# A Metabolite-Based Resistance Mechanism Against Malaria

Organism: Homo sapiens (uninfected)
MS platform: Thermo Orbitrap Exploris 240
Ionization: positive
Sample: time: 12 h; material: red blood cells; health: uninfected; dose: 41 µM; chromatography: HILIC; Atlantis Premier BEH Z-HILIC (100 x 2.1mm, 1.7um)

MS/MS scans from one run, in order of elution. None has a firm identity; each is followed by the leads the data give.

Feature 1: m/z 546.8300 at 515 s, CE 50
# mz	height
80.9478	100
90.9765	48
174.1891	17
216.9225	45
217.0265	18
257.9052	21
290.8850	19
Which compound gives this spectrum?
Reads as inorganic or metal-containing ion.

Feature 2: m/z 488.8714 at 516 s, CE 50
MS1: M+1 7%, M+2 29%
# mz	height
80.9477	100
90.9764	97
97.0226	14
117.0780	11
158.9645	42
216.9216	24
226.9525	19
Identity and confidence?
Reads as inorganic or metal-containing ion.

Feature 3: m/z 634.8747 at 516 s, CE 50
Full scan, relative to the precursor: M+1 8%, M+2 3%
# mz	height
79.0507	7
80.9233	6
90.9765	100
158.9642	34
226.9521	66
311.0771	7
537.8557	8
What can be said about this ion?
Reads as inorganic or metal-containing ion.

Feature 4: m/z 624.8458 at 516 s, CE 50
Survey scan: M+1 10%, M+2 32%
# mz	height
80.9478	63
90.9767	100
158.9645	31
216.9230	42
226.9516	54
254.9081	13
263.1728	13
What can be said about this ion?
Reads as inorganic or metal-containing ion.

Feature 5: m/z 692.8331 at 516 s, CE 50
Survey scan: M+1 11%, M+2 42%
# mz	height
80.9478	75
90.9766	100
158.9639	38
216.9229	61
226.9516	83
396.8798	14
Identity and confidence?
Reads as inorganic or metal-containing ion.

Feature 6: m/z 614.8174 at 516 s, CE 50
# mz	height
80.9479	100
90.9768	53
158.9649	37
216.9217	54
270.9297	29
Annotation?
Reads as inorganic or metal-containing ion.

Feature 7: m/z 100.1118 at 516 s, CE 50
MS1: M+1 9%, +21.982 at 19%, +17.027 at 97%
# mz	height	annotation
44.0497	9	C2H6N+ loss of C4H8
55.0541	38	C4H7+ loss of C2H7N
72.0807	12	C4H10N+ loss of C2H4
78.8826	8
100.1121	100	C6H14N+ precursor
What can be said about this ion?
Ion C6H14N+, likely [M+H]+ of C6H13N; structure open.
Ranked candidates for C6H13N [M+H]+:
  Hexamethyleneimine, C1CCCNCC1 (0.24)
  none of these (0.76)

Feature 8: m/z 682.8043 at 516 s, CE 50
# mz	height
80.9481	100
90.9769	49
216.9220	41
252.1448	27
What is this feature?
Likely salt cluster ion: C8O8Cl2F12Na7+.

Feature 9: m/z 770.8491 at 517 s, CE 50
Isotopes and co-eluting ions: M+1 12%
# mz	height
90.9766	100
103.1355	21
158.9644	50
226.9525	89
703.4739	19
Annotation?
Likely salt cluster ion: C11H7O18F6Na10+. This scan alone may not settle the call.

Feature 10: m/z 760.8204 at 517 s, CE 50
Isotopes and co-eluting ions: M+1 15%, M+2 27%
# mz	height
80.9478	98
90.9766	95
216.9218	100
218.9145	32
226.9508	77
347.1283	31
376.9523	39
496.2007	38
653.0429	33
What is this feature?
Likely salt cluster ion: C10H10O20ClNa12+.

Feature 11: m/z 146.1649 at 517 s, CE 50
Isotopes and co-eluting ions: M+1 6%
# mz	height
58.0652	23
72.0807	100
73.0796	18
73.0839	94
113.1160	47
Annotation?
[M+H]+ of C7H19N3; a weak lead is spermidine, NCCCCNCCCN or something close to it. Some main peaks are unassigned, so the spectrum may be mixed.

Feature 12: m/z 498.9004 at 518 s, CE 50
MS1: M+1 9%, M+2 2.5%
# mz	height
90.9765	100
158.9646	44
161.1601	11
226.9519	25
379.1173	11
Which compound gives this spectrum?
Likely salt cluster ion: C7H3O10F6Na6+.

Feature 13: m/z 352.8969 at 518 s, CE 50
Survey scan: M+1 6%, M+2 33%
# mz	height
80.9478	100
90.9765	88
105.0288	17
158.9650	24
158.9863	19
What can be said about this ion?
Reads as inorganic or metal-containing ion.

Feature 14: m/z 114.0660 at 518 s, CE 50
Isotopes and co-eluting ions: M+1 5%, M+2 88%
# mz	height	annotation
43.0179	11	C2H3O+ loss of C2H5N3
44.0494	97	C2H6N+ loss of C2H2N2O
70.0651	7
72.0807	25
86.0605	7
86.0713	7	C3H8N3+ loss of CO
114.0658	100	C4H8N3O+ precursor
Best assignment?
[M+H]+ of C4H7N3O, probably Creatinine, CN1CC(=O)NC1=N.
Ranked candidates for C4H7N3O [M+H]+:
  Creatinine, CN1CC(=O)NC1=N (0.87)
  none of these (0.13)

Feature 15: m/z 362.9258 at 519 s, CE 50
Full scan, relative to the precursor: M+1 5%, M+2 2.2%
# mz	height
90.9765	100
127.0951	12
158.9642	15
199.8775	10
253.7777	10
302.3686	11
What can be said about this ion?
Reads as inorganic or metal-containing ion.
